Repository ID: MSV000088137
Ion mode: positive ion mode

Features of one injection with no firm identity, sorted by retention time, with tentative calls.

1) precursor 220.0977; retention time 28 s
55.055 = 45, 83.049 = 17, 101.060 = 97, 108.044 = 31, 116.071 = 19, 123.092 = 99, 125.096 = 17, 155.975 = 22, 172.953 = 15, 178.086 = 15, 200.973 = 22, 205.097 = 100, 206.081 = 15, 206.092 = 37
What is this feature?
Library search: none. No formula scored well. Losses from the precursor: C2H2O to 178.086. Small ions: 125.096 C8H13O+, 108.044 C6H6NO+, 101.060 C5H9O2+, 83.049 C5H7O+, 55.055 C4H7+.

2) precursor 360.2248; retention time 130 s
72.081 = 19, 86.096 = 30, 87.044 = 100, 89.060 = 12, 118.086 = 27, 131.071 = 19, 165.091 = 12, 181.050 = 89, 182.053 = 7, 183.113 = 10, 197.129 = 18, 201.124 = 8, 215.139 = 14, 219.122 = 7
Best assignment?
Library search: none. No formula scored well. Small ions: 131.071 C6H11O3+, 118.086 C5H12NO2+, 89.060 C4H9O2+, 87.044 C4H7O2+, 86.096 C5H12N+, 72.081 C4H10N+.

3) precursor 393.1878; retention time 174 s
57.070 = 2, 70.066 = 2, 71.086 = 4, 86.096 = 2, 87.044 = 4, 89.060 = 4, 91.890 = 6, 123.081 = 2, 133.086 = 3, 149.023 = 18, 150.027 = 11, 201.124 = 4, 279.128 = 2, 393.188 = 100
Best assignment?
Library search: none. No formula scored well. Small ions: 133.086 C6H13O3+, 123.081 C8H11O+, 89.060 C4H9O2+, 87.044 C4H7O2+, 86.096 C5H12N+, 71.086 C5H11+, 70.066 C4H8N+, 57.070 C4H9+.

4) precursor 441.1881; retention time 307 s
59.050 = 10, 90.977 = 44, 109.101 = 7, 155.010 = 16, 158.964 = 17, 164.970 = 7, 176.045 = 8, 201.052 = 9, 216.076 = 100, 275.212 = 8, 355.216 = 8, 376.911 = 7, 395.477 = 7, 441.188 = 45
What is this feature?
Likely C=CCc1cc(OC)c(OC(C)C(O)c2cc(OC)c(OC)c(OC)c2)c(OC)c1 or a close isomer (C23H30O7, [M+Na]+).
Possible structures for C23H30O7 [M+Na]+ (probability): C=CCc1cc(OC)c(OC(C)C(O)c2cc(OC)c(OC)c(OC)c2)c(OC)c1, p=43%; CC=Cc1cc(OC)c(OC(C)C(O)c2cc(OC)c(OC)c(OC)c2)c(OC)c1, p=7%; C=CCc1cc(OC)c(OC(CO)Cc2cc(OC)c(OC)c(OC)c2)c(OC)c1, p=4%; something else, p=46%
Assigned peaks: 59.050 C3H7O+; 109.101 C8H13+; 201.052 C10H10NaO3+; 216.076 C11H13NaO3+•; 441.188 C23H30NaO7+ (precursor)

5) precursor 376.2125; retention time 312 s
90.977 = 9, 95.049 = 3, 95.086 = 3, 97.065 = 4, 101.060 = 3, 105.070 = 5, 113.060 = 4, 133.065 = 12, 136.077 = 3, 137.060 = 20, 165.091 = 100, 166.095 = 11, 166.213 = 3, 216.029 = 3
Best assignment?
Tentatively C=CCc1cc(OC)c(OC(C)Cc2ccc(O)c(OC)c2)c(OC)c1 (C21H26O5, [M+NH4]+). Likely class: Phenols.
Possible structures for C21H26O5 [M+NH4]+ (probability): C=CCc1cc(OC)c(OC(C)Cc2ccc(O)c(OC)c2)c(OC)c1, p=62%; something else, p=38%
Assigned peaks: 97.065 C6H9O+; 105.070 C8H9+; 113.060 C6H9O2+; 133.065 C9H9O+; 137.060 C8H9O2+; 165.091 C10H13O2+

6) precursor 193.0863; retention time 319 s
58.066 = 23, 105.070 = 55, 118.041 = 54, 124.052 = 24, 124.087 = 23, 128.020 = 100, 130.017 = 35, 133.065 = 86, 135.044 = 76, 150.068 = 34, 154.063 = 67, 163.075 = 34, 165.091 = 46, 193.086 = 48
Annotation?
Ion formula C11H13O3+; adduct and structure open. May be an in-source fragment.
Assigned peaks: 105.070 C8H9+; 118.041 C8H6O+•; 124.052 C7H8O2+•; 133.065 C9H9O+; 135.044 C8H7O2+; 150.068 C9H10O2+•; 154.063 C8H10O3+•; 163.075 C10H11O2+; 165.091 C10H13O2+; 193.086 C11H13O3+ (precursor)

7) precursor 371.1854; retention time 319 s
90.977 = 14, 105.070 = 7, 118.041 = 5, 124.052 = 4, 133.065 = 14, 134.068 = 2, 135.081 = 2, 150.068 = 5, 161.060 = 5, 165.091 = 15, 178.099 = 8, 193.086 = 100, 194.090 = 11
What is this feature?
[M+H-H2O]+ of C22H28O6; a weak lead is C=CCc1cc(OC)c(OC(C)C(O)c2ccc(OC)c(OC)c2)c(OC)c1 or something close to it.
Possible structures for C22H28O6 [M+H-H2O]+ (probability): C=CCc1cc(OC)c(OC(C)C(O)c2ccc(OC)c(OC)c2)c(OC)c1, p=35%; C=CCc1cc(OC)c(OC(C)C(OC)c2ccc(O)c(OC)c2)c(OC)c1, p=9%; something else, p=56%
Assigned peaks: 105.070 C8H9+; 133.065 C9H9O+; 161.060 C10H9O2+; 165.091 C10H13O2+; 193.086 C11H13O3+

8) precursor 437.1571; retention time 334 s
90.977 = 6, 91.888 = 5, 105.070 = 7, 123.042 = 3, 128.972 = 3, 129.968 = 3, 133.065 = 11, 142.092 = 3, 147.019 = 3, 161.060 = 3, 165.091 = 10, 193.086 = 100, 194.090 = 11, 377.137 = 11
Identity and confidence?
Tentatively C=CCc1cc(OC)c(OC(C)C(OC(C)=O)c2ccc3c(c2)OCO3)c(OC)c1 (C23H26O7, [M+Na]+). Likely class: Benzene and substituted derivatives.
Possible structures for C23H26O7 [M+Na]+ (probability): C=CCc1cc(OC)c(OC(C)C(OC(C)=O)c2ccc3c(c2)OCO3)c(OC)c1, p=69%; something else, p=31%
Assigned peaks: 105.070 C8H9+; 133.065 C9H9O+; 165.091 C10H13O2+; 193.086 C11H13O3+; 377.137 C21H22NaO5+
